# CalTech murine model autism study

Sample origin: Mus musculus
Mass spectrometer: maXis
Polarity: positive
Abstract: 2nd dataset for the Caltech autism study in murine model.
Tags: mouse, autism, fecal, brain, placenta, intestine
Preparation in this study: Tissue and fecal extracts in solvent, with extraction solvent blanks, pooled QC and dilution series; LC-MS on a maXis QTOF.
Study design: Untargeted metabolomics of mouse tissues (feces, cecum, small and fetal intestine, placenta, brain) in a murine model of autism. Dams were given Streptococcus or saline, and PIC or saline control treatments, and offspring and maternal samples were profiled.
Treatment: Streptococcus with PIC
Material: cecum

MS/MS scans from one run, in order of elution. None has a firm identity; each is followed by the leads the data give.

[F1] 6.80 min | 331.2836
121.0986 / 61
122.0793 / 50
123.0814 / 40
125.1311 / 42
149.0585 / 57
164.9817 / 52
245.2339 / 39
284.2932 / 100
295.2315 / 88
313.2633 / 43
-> Composition C19H39O4+; not identified further. A better scan would help confirm this. Much of the strong signal is not assigned to this ion.

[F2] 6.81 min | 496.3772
95.0844 / 10 = C7H11+
135.1186 / 13
149.1318 / 8 = C11H17+
161.1320 / 9 = C12H17+
261.1850 / 24 = C17H25O2+
397.3096 / 12 = C27H41O2+ (loss of C5H9NO)
419.3307 / 9 = C30H43O+ (loss of C2H7NO2)
437.3419 / 51 = C30H45O2+ (loss of C2H5NO)
455.3527 / 100 = C30H47O3+ (loss of C2H3N)
456.3528 / 25
-> Ion formula probably C32H50NO3+. Another ion of the same compound would help confirm this. Confidence 0.63.

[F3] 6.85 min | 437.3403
149.1326 / 39 = C11H17+
189.1621 / 73
191.1806 / 45 = C14H23+
201.1642 / 52 = C15H21+
203.1801 / 60 = C15H23+
205.1947 / 48 = C15H25+
247.1714 / 44 = C16H23O2+ (loss of C14H22)
383.3382 / 38
419.3342 / 36 = C30H43O+ (loss of H2O)
437.3419 / 100 = C30H45O2+ precursor
-> Composition C30H45O2+; not identified further. Confidence 1.00.

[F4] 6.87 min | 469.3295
121.1004 / 26 = C9H13+
173.1300 / 19
187.1473 / 36 = C14H19+
191.1801 / 51 = C14H23+
203.1807 / 19 = C15H23+
205.1931 / 22
219.1375 / 24 = C14H19O2+
233.1537 / 33 = C15H21O2+
423.3205 / 23
469.3313 / 100 = C30H45O4+ precursor
-> Composition C30H45O4+; not identified further. A better scan would help confirm this. Confidence 0.94.
Possible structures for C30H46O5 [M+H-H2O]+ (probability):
CC1(C(=O)O)CCC2(C(=O)O)CCC3(C)C(=CCC4C5(C)CCC(O)C(C)(C)C5CCC43C)C2C1, p=16%
Quinovic acid, CC1CCC2(C(=O)O)CCC3(C(=O)O)C(=CCC4C5(C)CCC(O)C(C)(C)C5CCC43C)C2C1C, p=10%
other, p=74%

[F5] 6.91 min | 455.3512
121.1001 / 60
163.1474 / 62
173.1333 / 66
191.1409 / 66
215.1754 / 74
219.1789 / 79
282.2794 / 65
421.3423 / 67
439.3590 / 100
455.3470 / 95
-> Low-mass fragments fit 173.1333 C13H17+. No formula scored well. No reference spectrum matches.

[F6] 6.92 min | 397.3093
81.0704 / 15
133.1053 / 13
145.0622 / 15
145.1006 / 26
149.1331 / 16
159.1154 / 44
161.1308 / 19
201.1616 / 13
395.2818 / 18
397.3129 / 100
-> Ion formula probably C27H41O2+.

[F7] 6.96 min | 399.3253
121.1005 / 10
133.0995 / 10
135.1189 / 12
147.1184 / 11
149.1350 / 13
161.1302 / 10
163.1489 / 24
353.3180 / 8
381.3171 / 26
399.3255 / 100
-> C27H43O2+; most likely C27H42O2 as [M+H]+. No structure assigned.

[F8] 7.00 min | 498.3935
135.1175 / 14 = C10H15+
189.1634 / 16 = C14H21+
201.1648 / 10 = C15H21+
263.2014 / 10 = C17H27O2+
399.3252 / 18 = C27H43O2+ (loss of C5H9NO)
421.3454 / 19 = C30H45O+ (loss of C2H7NO2)
439.3552 / 37 = C30H47O2+ (loss of C2H5NO)
440.3651 / 11
457.3687 / 100 = C30H49O3+ (loss of C2H3N)
458.3706 / 26
-> Ion formula probably C32H52NO3+. Confidence 0.78.

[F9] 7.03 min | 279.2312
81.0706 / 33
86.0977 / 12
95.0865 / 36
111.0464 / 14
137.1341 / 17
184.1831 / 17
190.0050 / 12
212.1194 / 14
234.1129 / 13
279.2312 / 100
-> Low-mass fragments fit 95.0865 C7H11+, 86.0977 C5H12N+, 81.0706 C6H9+. Commonly read as 86.0977 (leucine or isoleucine immonium), though other structures fit. No formula scored well. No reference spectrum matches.

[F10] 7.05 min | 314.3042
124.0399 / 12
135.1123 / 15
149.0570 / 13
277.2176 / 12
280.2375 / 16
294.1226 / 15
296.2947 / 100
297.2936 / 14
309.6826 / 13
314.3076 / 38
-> Ion formula probably C19H40NO2+.

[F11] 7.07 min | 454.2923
109.1018 / 41 = C8H13+
149.1321 / 37 = C11H17+
159.1184 / 40
161.1315 / 37 = C12H17+
173.1329 / 37 = C13H17+
187.1484 / 38 = C14H19+
189.1637 / 41 = C14H21+
313.2773 / 70
421.3448 / 40
439.3561 / 100
-> Ion formula probably C28H40NO4+. A better scan would help confirm this. Confidence 0.73.

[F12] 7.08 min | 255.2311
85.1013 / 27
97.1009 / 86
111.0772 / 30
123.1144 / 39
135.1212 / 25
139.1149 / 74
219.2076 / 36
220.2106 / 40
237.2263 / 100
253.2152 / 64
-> Composition C16H31O2+; not identified further. Much of the strong signal is not assigned to this ion.

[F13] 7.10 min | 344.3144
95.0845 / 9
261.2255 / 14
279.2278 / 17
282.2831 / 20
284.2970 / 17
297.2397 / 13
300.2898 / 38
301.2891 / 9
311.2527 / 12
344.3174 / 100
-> Ion formula probably C20H42NO3+.

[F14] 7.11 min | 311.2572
121.1011 / 22 = C9H13+ (loss of C10H22O3)
123.0785 / 17
131.0866 / 13 = C10H11+ (loss of C9H24O3)
133.0966 / 14
135.1166 / 22 = C10H15+ (loss of C9H20O3)
259.2091 / 18
277.2146 / 100 = C18H29O2+ (loss of CH6O)
279.2319 / 27 = C18H31O2+ (loss of CH4O)
295.2204 / 29
311.2556 / 40 = C19H35O3+ precursor
-> Ion formula probably C19H35O3+. Confidence 0.69.
Possible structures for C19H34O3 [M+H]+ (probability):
S-Methoprene, COC(C)(C)CCCC(C)CC=CC(C)=CC(=O)OC(C)C, p=10%
methyl 11-methoxy-3,7,10,11-tetramethyltrideca-2,4-dienoate, CCC(C)(OC)C(C)CCC(C)CC=CC(C)=CC(=O)OC, p=4%
3-oxo-2-pentylcyclopentane-1-octanoic acid methyl ester, CCCCCC1C(=O)CCC1CCCCCCCC(=O)OC, p=3%
other, p=83%

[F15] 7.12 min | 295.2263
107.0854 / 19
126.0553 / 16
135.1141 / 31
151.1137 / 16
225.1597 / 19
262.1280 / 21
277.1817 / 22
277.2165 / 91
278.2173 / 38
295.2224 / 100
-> Losses from the precursor: H2O to 277.2165. Low-mass fragments fit 107.0854 C8H11+. No formula scored well. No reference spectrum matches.

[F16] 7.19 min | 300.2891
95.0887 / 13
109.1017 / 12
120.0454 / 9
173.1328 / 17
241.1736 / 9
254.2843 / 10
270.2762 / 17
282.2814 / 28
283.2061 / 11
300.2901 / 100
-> Composition C18H38NO2+; not identified further.

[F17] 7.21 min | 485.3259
187.1502 / 31
219.1393 / 21 = C14H19O2+
233.1560 / 26
421.3112 / 38 = C29H41O2+ (loss of CH2O2 + H2O)
439.3194 / 21 = C29H43O3+ (loss of CH2O2)
449.3023 / 43 = C30H41O3+ (loss of 2 H2O)
467.3154 / 100 = C30H43O4+ (loss of H2O)
468.3193 / 33
483.3047 / 22
485.3249 / 45 = C30H45O5+ precursor
-> C30H45O5+; most likely C30H44O5 as [M+H]+. No structure assigned. Confidence 0.76.

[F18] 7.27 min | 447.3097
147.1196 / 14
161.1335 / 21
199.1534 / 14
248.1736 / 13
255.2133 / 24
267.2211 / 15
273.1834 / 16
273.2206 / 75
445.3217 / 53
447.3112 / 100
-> Ion formula probably C27H43O5+.

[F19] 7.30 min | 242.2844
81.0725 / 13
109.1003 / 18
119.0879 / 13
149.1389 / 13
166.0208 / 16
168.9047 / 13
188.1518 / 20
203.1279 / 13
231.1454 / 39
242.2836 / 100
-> Ion formula probably C16H36N+. Much of the strong signal is not assigned to this ion.

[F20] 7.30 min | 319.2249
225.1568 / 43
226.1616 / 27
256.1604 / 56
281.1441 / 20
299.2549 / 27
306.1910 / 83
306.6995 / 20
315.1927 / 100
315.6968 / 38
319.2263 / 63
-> Ion formula probably C18H32NaO3+. Another ion of the same compound would help confirm this. Much of the strong signal is not assigned to this ion.

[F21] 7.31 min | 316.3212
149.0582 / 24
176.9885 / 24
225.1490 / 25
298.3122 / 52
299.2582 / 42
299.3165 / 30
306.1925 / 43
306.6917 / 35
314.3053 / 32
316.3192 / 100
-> Ion formula probably C19H42NO2+. Much of the strong signal is not assigned to this ion.

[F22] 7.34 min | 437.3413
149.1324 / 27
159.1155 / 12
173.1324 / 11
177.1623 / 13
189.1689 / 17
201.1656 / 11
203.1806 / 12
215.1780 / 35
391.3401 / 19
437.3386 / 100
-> Composition C30H45O2+; not identified further. A better scan would help confirm this.

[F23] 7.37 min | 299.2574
81.0698 / 32 = C6H9+
83.0862 / 90 = C6H11+
95.0871 / 34
97.1011 / 57 = C7H13+
111.1153 / 23
121.0995 / 31
181.1604 / 22
245.2310 / 25
263.2378 / 57 = C18H31O+ (loss of 2 H2O)
281.2475 / 100 = C18H33O2+ (loss of H2O)
-> Composition C18H35O3+; not identified further. Confidence 1.00.

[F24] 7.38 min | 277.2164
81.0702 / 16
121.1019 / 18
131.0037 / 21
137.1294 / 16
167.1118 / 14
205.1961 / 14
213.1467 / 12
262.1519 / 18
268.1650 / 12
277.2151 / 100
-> Ion formula probably C18H29O2+.

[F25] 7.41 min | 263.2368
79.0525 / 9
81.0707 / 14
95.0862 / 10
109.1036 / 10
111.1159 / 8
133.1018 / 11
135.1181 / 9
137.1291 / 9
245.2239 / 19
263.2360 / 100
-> Composition C18H31O+; not identified further.

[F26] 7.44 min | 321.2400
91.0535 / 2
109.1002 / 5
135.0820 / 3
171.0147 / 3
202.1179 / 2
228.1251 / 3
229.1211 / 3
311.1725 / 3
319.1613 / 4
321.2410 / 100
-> Composition C18H34NaO3+; not identified further. Another ion of the same compound would help confirm this.

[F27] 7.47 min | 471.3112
119.0852 / 22 = C9H11+
161.1330 / 28 = C12H17+
173.1328 / 30 = C13H17+
185.1328 / 47 = C14H17+
187.1510 / 27
219.1357 / 38
327.2897 / 27
407.2946 / 34 = C28H39O2+ (loss of CH2O2 + H2O)
453.2973 / 100 = C29H41O4+ (loss of H2O)
454.3041 / 40
-> Ion formula probably C29H43O5+. Confidence 0.84.

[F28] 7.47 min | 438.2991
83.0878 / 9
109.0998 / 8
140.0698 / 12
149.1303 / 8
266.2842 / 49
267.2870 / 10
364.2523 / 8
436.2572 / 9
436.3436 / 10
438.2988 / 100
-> Composition C21H45NO6P+; not identified further. A better scan would help confirm this.

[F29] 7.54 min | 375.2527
133.0841 / 6
151.0752 / 100 = C9H11O2+
177.0893 / 9
189.0941 / 8
189.1759 / 9
191.1091 / 15
207.1402 / 6
211.1622 / 6
259.1723 / 6
357.2400 / 14 = C23H33O3+ (loss of H2O)
-> C23H35O4+; most likely C23H34O4 as [M+H]+. No structure assigned. Confidence 0.75.

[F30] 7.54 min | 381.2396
99.0456 / 7
111.1153 / 8
113.0008 / 49 = C3H6KO2+
113.1312 / 5 = C8H17+
152.0704 / 14
169.0249 / 100 = C6H10KO3+
264.2000 / 5
269.2486 / 15 = C17H33O2+ (loss of C3H5KO2)
276.2002 / 5
381.2384 / 27 = C20H38KO4+ precursor
-> Ion formula probably C20H38KO4+. Another ion of the same compound would help confirm this. Confidence 0.58.
